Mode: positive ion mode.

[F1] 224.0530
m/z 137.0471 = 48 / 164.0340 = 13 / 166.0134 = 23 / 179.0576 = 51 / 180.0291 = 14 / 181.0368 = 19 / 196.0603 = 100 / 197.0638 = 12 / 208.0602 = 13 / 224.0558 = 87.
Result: Unassigned. Retention time: 123 s.

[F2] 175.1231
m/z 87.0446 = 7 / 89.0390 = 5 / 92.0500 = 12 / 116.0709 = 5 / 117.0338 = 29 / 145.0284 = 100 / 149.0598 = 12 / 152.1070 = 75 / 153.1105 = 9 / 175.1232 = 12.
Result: Tentative composition C11H15N2+. A better scan would help confirm this. Some main peaks are unassigned, so the spectrum may be mixed. Retention time: 133 s.

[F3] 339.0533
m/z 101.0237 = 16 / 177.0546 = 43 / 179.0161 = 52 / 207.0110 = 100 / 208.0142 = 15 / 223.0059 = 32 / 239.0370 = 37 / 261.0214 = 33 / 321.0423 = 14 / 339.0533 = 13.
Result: Tentative composition C15H15O7S+. This ion alone may not settle the call. Retention time: 156 s.
Assigned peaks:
  101.0237 C4H5O3+
  177.0546 C10H9O3+
  179.0161 C9H7O2S+
  207.0110 C10H7O3S+
  223.0059 C10H7O4S+
  239.0370 C11H11O4S+
  261.0214 C13H9O4S+
  321.0423 C15H13O6S+
  339.0533 C15H15O7S+ precursor

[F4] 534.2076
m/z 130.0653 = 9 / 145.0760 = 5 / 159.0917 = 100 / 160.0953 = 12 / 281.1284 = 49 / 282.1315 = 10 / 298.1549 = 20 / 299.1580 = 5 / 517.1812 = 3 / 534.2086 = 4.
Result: Tentative formulas, best first: C25H32N3O10+ (91% of fragment height). Top candidate: [M+H]+ of C25H31N3O10. If C25H32N3O10+: fragments: 298.1549 C17H20N3O2+, 281.1284 C17H17N2O2+, 159.0917 C10H11N2+, 145.0760 C9H9N2+, 130.0653 C9H8N+. Retention time: 133 s.

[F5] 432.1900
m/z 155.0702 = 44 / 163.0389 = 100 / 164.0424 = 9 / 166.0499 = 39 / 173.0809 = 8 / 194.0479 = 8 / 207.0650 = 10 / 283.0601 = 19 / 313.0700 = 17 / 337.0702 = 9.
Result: Not annotated. Retention time: 151 s.

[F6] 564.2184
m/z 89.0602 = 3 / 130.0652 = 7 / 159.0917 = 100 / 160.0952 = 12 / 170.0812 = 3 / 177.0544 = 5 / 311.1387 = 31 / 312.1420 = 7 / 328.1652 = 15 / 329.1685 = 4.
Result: Fragments with one fitting formula: 159.0917 C10H11N2+, 130.0652 C9H8N+. Possible markers: 159.0917 (tryptophan immonium). Retention time: 142 s.

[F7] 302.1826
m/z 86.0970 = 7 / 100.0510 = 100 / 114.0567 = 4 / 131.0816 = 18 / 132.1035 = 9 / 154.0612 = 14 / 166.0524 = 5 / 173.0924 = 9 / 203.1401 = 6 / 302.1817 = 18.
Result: Tentative composition C12H24N5O4+. Retention time: 104 s.
Assigned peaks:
  86.0970 C5H12N+
  100.0510 C3H6N3O+
  131.0816 C5H11N2O2+
  154.0612 C6H8N3O2+
  173.0924 C7H13N2O3+
  203.1401 C9H19N2O3+
  302.1817 C12H24N5O4+ precursor

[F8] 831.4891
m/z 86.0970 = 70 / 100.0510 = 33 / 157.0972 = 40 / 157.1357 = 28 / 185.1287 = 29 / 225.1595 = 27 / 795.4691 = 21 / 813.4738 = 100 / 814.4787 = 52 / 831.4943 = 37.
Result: Neutral losses: 2 H2O to 795.4691. Fragments with one fitting formula: 100.0510 C3H6N3O+, 86.0970 C5H12N+. Possible markers: 86.0970 (leucine or isoleucine immonium). Retention time: 163 s.

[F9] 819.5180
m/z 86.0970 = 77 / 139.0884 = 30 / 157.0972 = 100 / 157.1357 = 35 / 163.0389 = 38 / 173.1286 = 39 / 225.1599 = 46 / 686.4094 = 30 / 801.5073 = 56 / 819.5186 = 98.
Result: Neutral losses: H2O to 801.5073. Fragments with one fitting formula: 86.0970 C5H12N+. Possible markers: 86.0970 (leucine or isoleucine immonium). Retention time: 149 s.

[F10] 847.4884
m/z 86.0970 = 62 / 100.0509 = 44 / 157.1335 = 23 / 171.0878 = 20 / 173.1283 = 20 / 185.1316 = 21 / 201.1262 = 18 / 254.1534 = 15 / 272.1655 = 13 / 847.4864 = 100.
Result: Fragments with one fitting formula: 171.0878 C6H11N4O2+, 100.0509 C3H6N3O+, 86.0970 C5H12N+. Possible markers: 86.0970 (leucine or isoleucine immonium). Retention time: 152 s.

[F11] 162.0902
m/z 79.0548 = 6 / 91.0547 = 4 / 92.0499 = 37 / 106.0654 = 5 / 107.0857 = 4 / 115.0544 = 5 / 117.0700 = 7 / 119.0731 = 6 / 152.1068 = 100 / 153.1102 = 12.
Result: Tentative composition C10H12NO+. Some main peaks are unassigned, so the spectrum may be mixed. Retention time: 125 s.

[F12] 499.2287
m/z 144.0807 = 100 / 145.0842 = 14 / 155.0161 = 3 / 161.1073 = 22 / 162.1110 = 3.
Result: Fragments with one fitting formula: 161.1073 C10H13N2+, 144.0807 C10H10N+. Retention time: 40 s.

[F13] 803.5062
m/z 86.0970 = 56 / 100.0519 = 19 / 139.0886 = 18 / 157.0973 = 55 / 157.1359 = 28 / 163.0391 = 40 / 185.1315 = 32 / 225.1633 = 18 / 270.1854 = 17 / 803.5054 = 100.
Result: Fragments with one fitting formula: 157.0973 C7H13N2O2+, 86.0970 C5H12N+. Possible markers: 86.0970 (leucine or isoleucine immonium). Retention time: 165 s.

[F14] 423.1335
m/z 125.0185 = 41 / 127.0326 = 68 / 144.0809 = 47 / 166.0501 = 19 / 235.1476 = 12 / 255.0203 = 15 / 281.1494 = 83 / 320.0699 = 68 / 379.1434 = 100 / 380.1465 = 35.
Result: Neutral losses: CO2 to 379.1434. Fragments with one fitting formula: 144.0809 C10H10N+. Retention time: 39 s.

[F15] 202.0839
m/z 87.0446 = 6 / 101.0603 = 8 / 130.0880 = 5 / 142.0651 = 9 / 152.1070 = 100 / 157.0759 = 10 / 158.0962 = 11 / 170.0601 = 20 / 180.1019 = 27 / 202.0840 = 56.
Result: Composition C10H13NNaO2+; not identified further. This ion alone may not settle the call. Some main peaks are unassigned, so the spectrum may be mixed. Retention time: 128 s.

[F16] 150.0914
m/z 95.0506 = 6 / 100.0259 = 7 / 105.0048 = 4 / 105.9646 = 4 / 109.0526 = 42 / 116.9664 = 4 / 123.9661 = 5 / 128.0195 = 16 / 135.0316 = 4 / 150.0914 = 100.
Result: Likely formula C9H11NO ([M+H]+, ion C9H12NO+). Retention time: 94 s.

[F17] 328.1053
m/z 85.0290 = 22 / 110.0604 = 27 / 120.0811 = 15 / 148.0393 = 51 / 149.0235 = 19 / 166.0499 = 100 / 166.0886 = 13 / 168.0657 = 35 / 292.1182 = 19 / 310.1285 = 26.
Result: Fragments with one fitting formula: 120.0811 C8H10N+, 110.0604 C6H8NO+, 85.0290 C4H5O2+. Tentative formulas, best first: C14H19ClN3O4+ (75% of fragment height). Retention time: 36 s.

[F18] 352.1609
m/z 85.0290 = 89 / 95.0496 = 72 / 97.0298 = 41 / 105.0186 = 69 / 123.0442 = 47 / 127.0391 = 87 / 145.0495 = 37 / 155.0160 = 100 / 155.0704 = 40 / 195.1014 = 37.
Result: Composition C14H26NO9+; not identified further. Retention time: 129 s.
Assigned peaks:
  85.0290 C4H5O2+
  95.0496 C6H7O+
  105.0186 C3H5O4+
  123.0442 C7H7O2+
  127.0391 C6H7O3+
  145.0495 C6H9O4+
  155.0704 C8H11O3+
  195.1014 C11H15O3+

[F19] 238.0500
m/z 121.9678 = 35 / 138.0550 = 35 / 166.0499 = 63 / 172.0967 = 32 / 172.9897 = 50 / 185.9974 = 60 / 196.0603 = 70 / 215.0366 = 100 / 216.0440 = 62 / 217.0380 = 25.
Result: No annotation. Retention time: 154 s.

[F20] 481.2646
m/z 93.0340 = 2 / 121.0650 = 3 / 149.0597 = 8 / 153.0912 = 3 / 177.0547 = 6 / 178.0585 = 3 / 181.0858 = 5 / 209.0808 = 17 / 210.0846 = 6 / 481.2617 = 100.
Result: Fragments with one fitting formula: 121.0650 C8H9O+, 93.0340 C6H5O+. Retention time: 137 s.

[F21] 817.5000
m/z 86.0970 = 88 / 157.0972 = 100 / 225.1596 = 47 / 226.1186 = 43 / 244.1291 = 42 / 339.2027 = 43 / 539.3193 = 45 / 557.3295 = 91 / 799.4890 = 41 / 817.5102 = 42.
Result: Neutral losses: H2O to 799.4890. Fragments with one fitting formula: 86.0970 C5H12N+. Possible markers: 86.0970 (leucine or isoleucine immonium). Retention time: 155 s.

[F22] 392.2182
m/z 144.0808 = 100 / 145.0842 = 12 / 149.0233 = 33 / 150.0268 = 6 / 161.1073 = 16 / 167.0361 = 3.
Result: Tentative formulas, best first: C20H30N3O5+ (82% of fragment height). Top candidate: [M+H]+ of C20H29N3O5. If C20H30N3O5+: fragments: 161.1073 C10H13N2+, 149.0233 C8H5O3+, 144.0808 C10H10N+. Retention time: 86 s.

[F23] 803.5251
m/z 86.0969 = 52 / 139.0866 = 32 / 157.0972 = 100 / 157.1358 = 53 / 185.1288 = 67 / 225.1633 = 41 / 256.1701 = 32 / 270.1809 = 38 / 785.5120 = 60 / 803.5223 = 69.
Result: Fragments with one fitting formula: 86.0969 C5H12N+. Possible markers: 86.0969 (leucine or isoleucine immonium). Retention time: 151 s.

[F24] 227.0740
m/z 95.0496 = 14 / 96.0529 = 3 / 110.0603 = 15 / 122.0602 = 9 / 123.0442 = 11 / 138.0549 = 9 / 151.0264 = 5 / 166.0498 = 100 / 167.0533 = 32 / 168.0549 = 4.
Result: [M+H]+ of C10H11NO5; best candidate, uncertain: HDMBOA, COc1ccc2c(c1)OC(O)C(=O)N2OC. The selected precursor is its M+1 isotope peak. Retention time: 137 s.

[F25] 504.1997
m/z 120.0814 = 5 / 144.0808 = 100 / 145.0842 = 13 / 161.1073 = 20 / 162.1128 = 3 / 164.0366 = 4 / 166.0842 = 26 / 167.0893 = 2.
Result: Fragments with one fitting formula: 161.1073 C10H13N2+, 144.0808 C10H10N+. Retention time: 47 s.

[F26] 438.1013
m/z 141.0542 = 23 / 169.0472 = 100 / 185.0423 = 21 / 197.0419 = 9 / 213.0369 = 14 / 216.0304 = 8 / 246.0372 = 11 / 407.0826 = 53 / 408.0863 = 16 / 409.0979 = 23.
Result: Likely formula C17H21NO11 ([M+Na]+, ion C17H21NNaO11+). This ion alone may not settle the call. Retention time: 165 s.
Assigned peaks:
  141.0542 C7H9O3+
  169.0472 C6H10NaO4+
  185.0423 C6H10NaO5+
  197.0419 C7H10NaO5+
  213.0369 C7H10NaO6+
  216.0304 C11H6NO4+
  246.0372 C10H9NNaO5+
  407.0826 C16H18NNaO10+•
  409.0979 C16H20NNaO10+•

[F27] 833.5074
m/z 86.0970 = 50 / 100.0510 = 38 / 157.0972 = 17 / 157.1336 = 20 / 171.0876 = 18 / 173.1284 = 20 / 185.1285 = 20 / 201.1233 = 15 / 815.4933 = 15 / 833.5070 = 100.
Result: Fragments with one fitting formula: 171.0876 C6H11N4O2+, 100.0510 C3H6N3O+, 86.0970 C5H12N+. Possible markers: 86.0970 (leucine or isoleucine immonium). Retention time: 152 s.

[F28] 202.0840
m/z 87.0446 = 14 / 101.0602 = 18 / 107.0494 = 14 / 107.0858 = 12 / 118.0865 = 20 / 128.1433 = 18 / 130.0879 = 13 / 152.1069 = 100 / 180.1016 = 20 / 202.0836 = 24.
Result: Composition C10H13NNaO2+; not identified further. This ion alone may not settle the call. Some main peaks are unassigned, so the spectrum may be mixed. Retention time: 156 s.

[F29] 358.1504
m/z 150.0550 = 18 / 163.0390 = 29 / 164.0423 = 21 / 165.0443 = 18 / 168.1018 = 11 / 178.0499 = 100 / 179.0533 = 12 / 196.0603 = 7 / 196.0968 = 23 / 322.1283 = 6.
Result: Tentative composition C17H20N5O4+. Retention time: 105 s.
Assigned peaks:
  150.0550 C8H8NO2+
  163.0390 C9H7O3+
  168.1018 C9H14NO2+
  178.0499 C9H8NO3+
  196.0603 C9H10NO4+
  196.0968 C10H14NO3+

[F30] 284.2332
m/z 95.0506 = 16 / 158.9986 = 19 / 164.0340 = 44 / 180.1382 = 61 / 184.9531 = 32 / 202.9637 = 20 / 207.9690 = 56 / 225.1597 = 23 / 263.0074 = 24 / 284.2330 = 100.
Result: Neutral losses: C3H9N to 225.1597. Retention time: 42 s.

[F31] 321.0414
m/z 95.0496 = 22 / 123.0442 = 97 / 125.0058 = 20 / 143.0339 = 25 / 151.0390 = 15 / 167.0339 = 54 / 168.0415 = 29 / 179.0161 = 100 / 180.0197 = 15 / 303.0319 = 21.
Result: Likely formula C15H12O6S ([M+H]+, ion C15H13O6S+). Retention time: 131 s.
Assigned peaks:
  95.0496 C6H7O+
  123.0442 C7H7O2+
  125.0058 C6H5OS+
  143.0339 C6H7O4+
  151.0390 C8H7O3+
  167.0339 C8H7O4+
  168.0415 C8H8O4+•
  179.0161 C9H7O2S+
  303.0319 C15H11O5S+

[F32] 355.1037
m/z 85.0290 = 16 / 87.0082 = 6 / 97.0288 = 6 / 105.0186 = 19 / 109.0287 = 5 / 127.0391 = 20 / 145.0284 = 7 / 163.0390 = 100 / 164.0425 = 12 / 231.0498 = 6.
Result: [M+H]+ of C16H18O9; a weak lead is Chlorogenic Acid, O=C(C=Cc1ccc(O)c(O)c1)OC1CC(O)(C(=O)O)CC(O)C1O or something close to it. Class: Cinnamic acids and derivatives. Retention time: 57 s.
Ranked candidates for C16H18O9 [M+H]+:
  0.44 Chlorogenic Acid, O=C(C=Cc1ccc(O)c(O)c1)OC1CC(O)(C(=O)O)CC(O)C1O
  0.22 1-Caffeoylquinic acid, O=C(C=Cc1ccc(O)c(O)c1)OC1(C(=O)O)CC(O)C(O)C(O)C1
  0.09 Cryptochlorogenic acid, O=C(C=Cc1ccc(O)c(O)c1)OC1C(O)CC(O)(C(=O)O)CC1O
  0.04 O=C(C=Cc1ccc(O)c(O)c1)C1C(O)C(O)C(O)CC1(O)C(=O)O
  0.04 O=COC1(O)CC(O)C(O)C(OC(=O)C=Cc2ccc(O)c(O)c2)C1
  0.17 something else
Assigned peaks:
  85.0290 C4H5O2+
  87.0082 C3H3O3+
  97.0288 C5H5O2+
  105.0186 C3H5O4+
  109.0287 C6H5O2+
  127.0391 C6H7O3+
  145.0284 C9H5O2+
  163.0390 C9H7O3+
  231.0498 C9H11O7+

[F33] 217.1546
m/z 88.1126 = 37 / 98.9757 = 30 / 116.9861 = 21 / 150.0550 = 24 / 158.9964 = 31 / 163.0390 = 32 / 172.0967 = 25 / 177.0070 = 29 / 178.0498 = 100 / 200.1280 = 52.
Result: Likely formula C10H20N2O3 ([M+H]+, ion C10H21N2O3+). Some main peaks are unassigned, so the spectrum may be mixed. Retention time: 85 s.

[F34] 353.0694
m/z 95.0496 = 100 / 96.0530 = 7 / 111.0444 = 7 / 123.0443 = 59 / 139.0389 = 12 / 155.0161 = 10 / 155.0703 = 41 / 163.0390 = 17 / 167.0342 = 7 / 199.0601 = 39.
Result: Fragments with one fitting formula: 123.0443 C7H7O2+, 111.0444 C6H7O2+, 95.0496 C6H7O+. Tentative formulas, best first: C11H14N4NaO8+ (90% of fragment height). Retention time: 158 s.

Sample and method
Source: Zea mays
MS platform: Q-Exactive
Health: infected
Method: Q-Exactive LC-MS/MS
Title: 3D-Maize I
